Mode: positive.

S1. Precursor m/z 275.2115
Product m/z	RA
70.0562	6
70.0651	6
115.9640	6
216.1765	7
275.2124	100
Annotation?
Tentative composition C17H27N2O+. A better scan would help confirm this. Retention 537 s.

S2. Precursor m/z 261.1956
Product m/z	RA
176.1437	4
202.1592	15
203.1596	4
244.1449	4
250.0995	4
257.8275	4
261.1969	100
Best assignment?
Tentative composition C16H25N2O+. Retention 539 s.

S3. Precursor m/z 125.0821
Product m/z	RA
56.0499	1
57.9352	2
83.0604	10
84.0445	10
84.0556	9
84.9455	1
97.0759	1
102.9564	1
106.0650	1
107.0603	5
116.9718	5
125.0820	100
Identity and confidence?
Tentative composition C5H9N4+. Retention 540 s.

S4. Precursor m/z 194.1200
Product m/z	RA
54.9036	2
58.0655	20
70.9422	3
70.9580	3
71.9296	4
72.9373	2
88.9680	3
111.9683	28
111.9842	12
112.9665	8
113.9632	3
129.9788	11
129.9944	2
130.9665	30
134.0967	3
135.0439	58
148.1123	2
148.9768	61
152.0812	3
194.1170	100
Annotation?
Ion C11H16NO2+, likely [M+H]+ of C11H15NO2; structure open. Retention 541 s.

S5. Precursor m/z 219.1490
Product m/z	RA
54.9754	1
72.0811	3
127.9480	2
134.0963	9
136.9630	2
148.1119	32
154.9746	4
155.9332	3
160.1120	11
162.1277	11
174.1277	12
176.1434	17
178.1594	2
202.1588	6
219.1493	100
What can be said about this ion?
Ion C13H19N2O+, likely [M+H]+ of C13H18N2O; structure open. Retention 543 s.

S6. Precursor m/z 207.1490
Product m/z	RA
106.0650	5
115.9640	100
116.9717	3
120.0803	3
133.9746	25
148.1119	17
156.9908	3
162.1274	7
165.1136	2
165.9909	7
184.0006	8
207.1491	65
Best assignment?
Tentative composition C12H19N2O+. This ion alone may not settle the call. Retention 544 s.

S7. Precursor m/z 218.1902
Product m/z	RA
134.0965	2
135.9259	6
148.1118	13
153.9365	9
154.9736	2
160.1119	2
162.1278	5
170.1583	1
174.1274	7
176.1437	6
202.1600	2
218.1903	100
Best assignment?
Tentative composition C15H24N+. Retention 544 s.
Candidates for C15H23N [M+H]+, with the chance of each: 21% 3,5,5,8,8-pentamethyl-6,7-dihydronaphthalen-2-amine, Cc1cc2c(cc1N)C(C)(C)CCC2(C)C; 15% Myrmicarin 217, CCCc1c(CC)c2n3c1CCC3CCC2; 64% not listed

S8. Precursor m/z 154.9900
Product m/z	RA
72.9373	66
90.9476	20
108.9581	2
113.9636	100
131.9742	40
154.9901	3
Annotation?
Reads as inorganic or metal-containing ion. Retention 545 s.

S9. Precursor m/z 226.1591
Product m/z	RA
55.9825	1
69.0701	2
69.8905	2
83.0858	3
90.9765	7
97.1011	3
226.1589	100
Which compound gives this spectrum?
Composition C16H20N+; not identified further. A better scan would help confirm this. Retention 547 s.

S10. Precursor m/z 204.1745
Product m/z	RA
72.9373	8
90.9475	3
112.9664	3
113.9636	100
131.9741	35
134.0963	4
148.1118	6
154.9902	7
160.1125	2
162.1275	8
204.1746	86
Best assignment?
Tentative composition C14H22N+. This spectrum alone may not be enough to confirm it. Much of the strong signal is not assigned to this ion. Retention 547 s.

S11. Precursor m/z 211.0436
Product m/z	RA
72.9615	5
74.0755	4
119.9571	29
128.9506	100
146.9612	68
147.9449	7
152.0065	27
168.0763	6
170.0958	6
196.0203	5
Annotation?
Reads as inorganic or metal-containing ion. Retention 548 s.

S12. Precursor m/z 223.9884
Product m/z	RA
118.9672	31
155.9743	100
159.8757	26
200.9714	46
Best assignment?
Reads as inorganic or metal-containing ion. Retention 548 s.

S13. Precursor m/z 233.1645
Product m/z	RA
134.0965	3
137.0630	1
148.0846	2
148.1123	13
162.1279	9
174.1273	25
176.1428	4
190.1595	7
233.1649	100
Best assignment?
Ion C14H21N2O+, likely [M+H]+ of C14H20N2O; structure open. Retention 548 s.

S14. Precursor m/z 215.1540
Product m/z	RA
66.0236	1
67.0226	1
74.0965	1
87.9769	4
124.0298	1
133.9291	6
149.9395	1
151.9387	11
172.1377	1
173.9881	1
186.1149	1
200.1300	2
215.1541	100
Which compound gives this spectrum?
Reads as inorganic or metal-containing ion. Retention 551 s.

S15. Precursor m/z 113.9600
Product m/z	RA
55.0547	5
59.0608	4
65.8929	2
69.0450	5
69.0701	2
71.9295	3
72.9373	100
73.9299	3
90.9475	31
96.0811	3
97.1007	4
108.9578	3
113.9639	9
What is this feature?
Reads as inorganic or metal-containing ion. Retention 551 s.

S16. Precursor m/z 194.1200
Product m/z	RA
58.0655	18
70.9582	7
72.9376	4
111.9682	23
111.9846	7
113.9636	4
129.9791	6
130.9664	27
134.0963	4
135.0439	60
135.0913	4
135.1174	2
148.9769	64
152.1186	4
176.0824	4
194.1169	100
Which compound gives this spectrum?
Ion C11H16NO2+, likely [M+H]+ of C11H15NO2; structure open. Retention 552 s.

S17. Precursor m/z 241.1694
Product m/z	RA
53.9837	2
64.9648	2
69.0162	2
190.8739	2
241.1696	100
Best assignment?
Tentative composition C16H21N2+. A better scan would help confirm this. Retention 552 s.

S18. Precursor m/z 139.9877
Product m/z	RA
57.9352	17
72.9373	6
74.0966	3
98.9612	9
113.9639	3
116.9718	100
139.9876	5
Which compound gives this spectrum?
Reads as nickel adduct ion (NiC4H6N2+). Retention 554 s.

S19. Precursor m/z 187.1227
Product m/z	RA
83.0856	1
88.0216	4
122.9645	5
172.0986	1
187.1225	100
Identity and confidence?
Tentative composition C12H15N2+. This ion alone may not settle the call. Retention 555 s.

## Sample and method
Species: Rattus
Instrument: Q Exactive
Preparation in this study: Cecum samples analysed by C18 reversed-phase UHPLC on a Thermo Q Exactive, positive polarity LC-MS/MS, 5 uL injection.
Material: cecum
Method: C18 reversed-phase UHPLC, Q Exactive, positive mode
Dataset: SEED - Rat Cecum
MassIVE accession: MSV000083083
